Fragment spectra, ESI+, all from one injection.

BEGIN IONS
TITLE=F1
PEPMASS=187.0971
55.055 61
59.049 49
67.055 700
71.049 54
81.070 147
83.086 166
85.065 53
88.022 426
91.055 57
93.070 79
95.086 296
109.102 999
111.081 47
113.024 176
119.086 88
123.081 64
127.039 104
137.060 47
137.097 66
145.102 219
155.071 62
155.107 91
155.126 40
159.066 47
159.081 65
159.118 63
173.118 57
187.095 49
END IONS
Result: Likely formula C9H14O4 ([M+H]+, ion C9H15O4+). (p = 0.88). Eluted at 912 s.
Peak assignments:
- m/z 55.055 C4H7+ (C5H8O4 lost)
- m/z 59.049 C3H7O+ (C6H8O3 lost)
- m/z 67.055 C5H7+ (C4H8O4 lost)
- m/z 71.049 C4H7O+ (C5H8O3 lost)
- m/z 81.070 C6H9+ (C3H6O4 lost)
- m/z 83.086 C6H11+ (C3H4O4 lost)
- m/z 85.065 C5H9O+ (C4H6O3 lost)
- m/z 91.055 C7H7+ (C2H8O4 lost)
- m/z 93.070 C7H9+ (C2H6O4 lost)
- m/z 95.086 C7H11+ (C2H4O4 lost)
- m/z 109.102 C8H13+ (CH2O4 lost)
- m/z 111.081 C7H11O+ (C2H4O3 lost)
- m/z 113.024 C5H5O3+ (C4H10O lost)
- m/z 123.081 C8H11O+ (CH2O2 + H2O lost)
- m/z 127.039 C6H7O3+ (C3H8O lost)
- m/z 137.060 C8H9O2+ (CH6O2 lost)
- m/z 155.071 C8H11O3+ (CH4O lost)
- m/z 159.066 C7H11O4+ (C2H4 lost)
- m/z 187.095 C9H15O4+ (precursor)

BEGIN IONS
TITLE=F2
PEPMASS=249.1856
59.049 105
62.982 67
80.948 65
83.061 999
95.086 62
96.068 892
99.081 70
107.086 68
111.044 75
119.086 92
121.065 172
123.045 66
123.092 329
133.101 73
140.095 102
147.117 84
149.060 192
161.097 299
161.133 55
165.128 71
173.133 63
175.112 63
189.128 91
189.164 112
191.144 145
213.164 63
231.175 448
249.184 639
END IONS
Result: Composition C16H25O2+; not identified further. Eluted at 903 s.

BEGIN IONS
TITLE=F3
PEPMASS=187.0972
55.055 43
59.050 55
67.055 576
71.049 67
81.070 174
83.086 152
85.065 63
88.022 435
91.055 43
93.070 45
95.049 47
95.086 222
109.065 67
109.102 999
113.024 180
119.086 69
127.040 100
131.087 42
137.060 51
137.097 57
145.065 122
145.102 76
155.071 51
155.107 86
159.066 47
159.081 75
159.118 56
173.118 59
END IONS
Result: Likely formula C9H14O4 ([M+H]+, ion C9H15O4+). (p = 0.87). Eluted at 927 s.
Peak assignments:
- m/z 55.055 C4H7+ (C5H8O4 lost)
- m/z 59.050 C3H7O+ (C6H8O3 lost)
- m/z 67.055 C5H7+ (C4H8O4 lost)
- m/z 71.049 C4H7O+ (C5H8O3 lost)
- m/z 81.070 C6H9+ (C3H6O4 lost)
- m/z 83.086 C6H11+ (C3H4O4 lost)
- m/z 85.065 C5H9O+ (C4H6O3 lost)
- m/z 91.055 C7H7+ (C2H8O4 lost)
- m/z 93.070 C7H9+ (C2H6O4 lost)
- m/z 95.049 C6H7O+ (C3H8O3 lost)
- m/z 95.086 C7H11+ (C2H4O4 lost)
- m/z 109.065 C7H9O+ (C2H6O3 lost)
- m/z 109.102 C8H13+ (CH2O4 lost)
- m/z 113.024 C5H5O3+ (C4H10O lost)
- m/z 127.040 C6H7O3+ (C3H8O lost)
- m/z 137.060 C8H9O2+ (CH6O2 lost)
- m/z 155.071 C8H11O3+ (CH4O lost)
- m/z 159.066 C7H11O4+ (C2H4 lost)

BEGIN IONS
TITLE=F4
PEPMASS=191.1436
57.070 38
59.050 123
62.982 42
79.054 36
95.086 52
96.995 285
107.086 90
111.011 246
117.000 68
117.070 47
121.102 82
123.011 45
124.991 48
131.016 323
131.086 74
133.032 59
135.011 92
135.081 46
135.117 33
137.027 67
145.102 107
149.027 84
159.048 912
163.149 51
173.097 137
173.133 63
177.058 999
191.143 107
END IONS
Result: Best ion formula, uncertain: C13H19O+. Much of the strong signal is not assigned to this ion. Eluted at 903 s.

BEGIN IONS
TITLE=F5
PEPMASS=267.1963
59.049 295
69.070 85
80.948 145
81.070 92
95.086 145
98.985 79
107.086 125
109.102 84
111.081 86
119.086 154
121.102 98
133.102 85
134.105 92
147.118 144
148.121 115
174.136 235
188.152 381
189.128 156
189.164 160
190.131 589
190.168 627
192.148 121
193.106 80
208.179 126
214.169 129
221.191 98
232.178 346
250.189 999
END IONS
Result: Likely formula C16H26O3 ([M+H]+, ion C16H27O3+). Much of the strong signal is not assigned to this ion. Eluted at 935 s.

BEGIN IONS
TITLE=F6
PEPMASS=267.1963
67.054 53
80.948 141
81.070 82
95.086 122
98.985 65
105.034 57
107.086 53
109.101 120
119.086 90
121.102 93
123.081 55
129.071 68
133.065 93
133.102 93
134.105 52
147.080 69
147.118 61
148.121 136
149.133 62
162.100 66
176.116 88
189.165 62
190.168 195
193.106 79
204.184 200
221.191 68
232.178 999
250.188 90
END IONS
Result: Likely formula C16H26O3 ([M+H]+, ion C16H27O3+). Much of the strong signal is not assigned to this ion. Eluted at 928 s.

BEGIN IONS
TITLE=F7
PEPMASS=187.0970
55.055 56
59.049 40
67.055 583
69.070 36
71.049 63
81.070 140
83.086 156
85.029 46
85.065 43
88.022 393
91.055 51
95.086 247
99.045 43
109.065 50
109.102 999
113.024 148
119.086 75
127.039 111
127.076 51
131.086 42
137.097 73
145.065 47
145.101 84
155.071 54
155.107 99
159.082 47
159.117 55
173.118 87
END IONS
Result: Likely formula C9H14O4 ([M+H]+, ion C9H15O4+). (p = 0.88). Eluted at 919 s.
Peak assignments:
- m/z 55.055 C4H7+ (C5H8O4 lost)
- m/z 59.049 C3H7O+ (C6H8O3 lost)
- m/z 67.055 C5H7+ (C4H8O4 lost)
- m/z 71.049 C4H7O+ (C5H8O3 lost)
- m/z 81.070 C6H9+ (C3H6O4 lost)
- m/z 83.086 C6H11+ (C3H4O4 lost)
- m/z 85.029 C4H5O2+ (C5H10O2 lost)
- m/z 85.065 C5H9O+ (C4H6O3 lost)
- m/z 91.055 C7H7+ (C2H8O4 lost)
- m/z 95.086 C7H11+ (C2H4O4 lost)
- m/z 99.045 C5H7O2+ (C4H8O2 lost)
- m/z 109.065 C7H9O+ (C2H6O3 lost)
- m/z 109.102 C8H13+ (CH2O4 lost)
- m/z 113.024 C5H5O3+ (C4H10O lost)
- m/z 127.039 C6H7O3+ (C3H8O lost)
- m/z 127.076 C7H11O2+ (C2H4O2 lost)
- m/z 155.071 C8H11O3+ (CH4O lost)

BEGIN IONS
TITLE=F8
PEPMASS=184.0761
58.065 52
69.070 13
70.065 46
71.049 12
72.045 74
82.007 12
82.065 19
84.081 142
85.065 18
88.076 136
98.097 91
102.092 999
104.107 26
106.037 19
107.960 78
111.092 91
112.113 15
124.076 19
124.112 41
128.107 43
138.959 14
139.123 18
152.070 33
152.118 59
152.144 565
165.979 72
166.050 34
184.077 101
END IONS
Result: By mass alone: 111.092 C6H11N2+, 88.076 C4H10NO+, 58.065 C3H8N+. Formula: undetermined. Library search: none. Eluted at 913 s.

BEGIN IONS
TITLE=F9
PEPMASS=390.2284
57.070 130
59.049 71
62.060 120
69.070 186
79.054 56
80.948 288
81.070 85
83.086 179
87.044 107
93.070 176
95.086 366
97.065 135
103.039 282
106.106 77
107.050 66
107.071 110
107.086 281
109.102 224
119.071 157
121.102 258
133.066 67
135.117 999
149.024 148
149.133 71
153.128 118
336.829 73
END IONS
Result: Best ion formula, uncertain: C22H32NO5+. (p = 0.75). Eluted at 931 s.
Peak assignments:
- m/z 57.070 C4H9+
- m/z 59.049 C3H7O+
- m/z 62.060 C2H8NO+
- m/z 69.070 C5H9+
- m/z 79.054 C6H7+
- m/z 81.070 C6H9+
- m/z 83.086 C6H11+
- m/z 87.044 C4H7O2+
- m/z 93.070 C7H9+
- m/z 95.086 C7H11+
- m/z 97.065 C6H9O+
- m/z 103.039 C4H7O3+
- m/z 107.050 C7H7O+
- m/z 107.071 C4H11O3+
- m/z 107.086 C8H11+
- m/z 109.102 C8H13+
- m/z 119.071 C5H11O3+
- m/z 121.102 C9H13+
- m/z 133.066 C9H9O+
- m/z 135.117 C10H15+
- m/z 149.024 C8H5O3+
- m/z 149.133 C11H17+
- m/z 153.128 C10H17O+

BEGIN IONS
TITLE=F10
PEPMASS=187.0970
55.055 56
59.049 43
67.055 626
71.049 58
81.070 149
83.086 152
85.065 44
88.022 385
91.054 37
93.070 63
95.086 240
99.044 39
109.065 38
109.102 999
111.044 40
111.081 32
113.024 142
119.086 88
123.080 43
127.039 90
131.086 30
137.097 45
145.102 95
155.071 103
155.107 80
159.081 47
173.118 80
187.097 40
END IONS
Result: Likely formula C9H14O4 ([M+H]+, ion C9H15O4+). (p = 0.88). Eluted at 916 s.
Peak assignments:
- m/z 55.055 C4H7+ (C5H8O4 lost)
- m/z 59.049 C3H7O+ (C6H8O3 lost)
- m/z 67.055 C5H7+ (C4H8O4 lost)
- m/z 71.049 C4H7O+ (C5H8O3 lost)
- m/z 81.070 C6H9+ (C3H6O4 lost)
- m/z 83.086 C6H11+ (C3H4O4 lost)
- m/z 85.065 C5H9O+ (C4H6O3 lost)
- m/z 93.070 C7H9+ (C2H6O4 lost)
- m/z 95.086 C7H11+ (C2H4O4 lost)
- m/z 109.102 C8H13+ (CH2O4 lost)
- m/z 113.024 C5H5O3+ (C4H10O lost)
- m/z 123.080 C8H11O+ (CH2O2 + H2O lost)
- m/z 127.039 C6H7O3+ (C3H8O lost)
- m/z 155.071 C8H11O3+ (CH4O lost)
- m/z 187.097 C9H15O4+ (precursor)

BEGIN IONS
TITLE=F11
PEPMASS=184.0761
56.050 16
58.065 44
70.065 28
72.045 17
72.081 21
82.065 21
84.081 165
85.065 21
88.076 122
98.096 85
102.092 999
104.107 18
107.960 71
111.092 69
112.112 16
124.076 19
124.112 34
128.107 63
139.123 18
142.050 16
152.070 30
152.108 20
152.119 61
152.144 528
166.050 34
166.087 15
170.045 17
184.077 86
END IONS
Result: By mass alone: 111.092 C6H11N2+, 88.076 C4H10NO+. Formula: undetermined. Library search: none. Eluted at 903 s.

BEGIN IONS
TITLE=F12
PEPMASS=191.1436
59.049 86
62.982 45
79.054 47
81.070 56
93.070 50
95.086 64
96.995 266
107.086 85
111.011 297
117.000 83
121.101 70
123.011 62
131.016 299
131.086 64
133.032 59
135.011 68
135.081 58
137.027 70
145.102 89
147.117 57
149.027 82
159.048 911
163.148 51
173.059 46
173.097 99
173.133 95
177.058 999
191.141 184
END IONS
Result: Best ion formula, uncertain: C13H19O+. Much of the strong signal is not assigned to this ion. Eluted at 907 s.

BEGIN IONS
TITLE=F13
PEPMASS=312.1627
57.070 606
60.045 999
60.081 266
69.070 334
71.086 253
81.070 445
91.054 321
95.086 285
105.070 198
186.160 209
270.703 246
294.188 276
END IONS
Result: By mass alone: 105.070 C8H9+, 91.054 C7H7+, 81.070 C6H9+, 71.086 C5H11+, 69.070 C5H9+, 60.081 C3H10N+, 60.045 C2H6NO+, 57.070 C4H9+. Formula: undetermined. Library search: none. Eluted at 933 s.

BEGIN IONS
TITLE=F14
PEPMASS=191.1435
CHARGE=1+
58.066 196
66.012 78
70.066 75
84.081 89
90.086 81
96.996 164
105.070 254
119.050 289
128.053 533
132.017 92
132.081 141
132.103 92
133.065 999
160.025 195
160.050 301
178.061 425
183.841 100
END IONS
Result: Best ion formula, uncertain: C13H19O+. This spectrum alone may not be enough to confirm it. Much of the strong signal is not assigned to this ion. Eluted at 917 s.

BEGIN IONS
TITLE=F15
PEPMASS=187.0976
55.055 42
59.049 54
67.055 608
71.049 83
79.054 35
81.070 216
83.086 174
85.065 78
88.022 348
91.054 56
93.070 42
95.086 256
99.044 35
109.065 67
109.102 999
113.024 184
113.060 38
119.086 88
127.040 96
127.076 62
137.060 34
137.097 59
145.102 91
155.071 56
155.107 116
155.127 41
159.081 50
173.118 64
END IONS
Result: Likely formula C9H14O4 ([M+H]+, ion C9H15O4+). (p = 0.88). Eluted at 923 s.
Peak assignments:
- m/z 55.055 C4H7+ (C5H8O4 lost)
- m/z 59.049 C3H7O+ (C6H8O3 lost)
- m/z 67.055 C5H7+ (C4H8O4 lost)
- m/z 71.049 C4H7O+ (C5H8O3 lost)
- m/z 81.070 C6H9+ (C3H6O4 lost)
- m/z 83.086 C6H11+ (C3H4O4 lost)
- m/z 85.065 C5H9O+ (C4H6O3 lost)
- m/z 91.054 C7H7+ (C2H8O4 lost)
- m/z 93.070 C7H9+ (C2H6O4 lost)
- m/z 95.086 C7H11+ (C2H4O4 lost)
- m/z 109.065 C7H9O+ (C2H6O3 lost)
- m/z 109.102 C8H13+ (CH2O4 lost)
- m/z 113.024 C5H5O3+ (C4H10O lost)
- m/z 127.040 C6H7O3+ (C3H8O lost)
- m/z 127.076 C7H11O2+ (C2H4O2 lost)
- m/z 155.071 C8H11O3+ (CH4O lost)

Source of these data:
Instrument: Q Exactive
Study design: Swiss wastewater treatment plant effluent samples were measured by LC-HRMS/MS for retrospective non-target analysis in regulatory water monitoring. Samples come from many plants collected in two different weeks.
Preparation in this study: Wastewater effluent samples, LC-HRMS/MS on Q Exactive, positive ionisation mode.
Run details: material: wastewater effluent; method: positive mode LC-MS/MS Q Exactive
Study: Retrospective Non-target Analysis to Support Regulatory Water Monitoring of Swiss Wastewater
Keywords: wastewater, wastewater effluent
Accession: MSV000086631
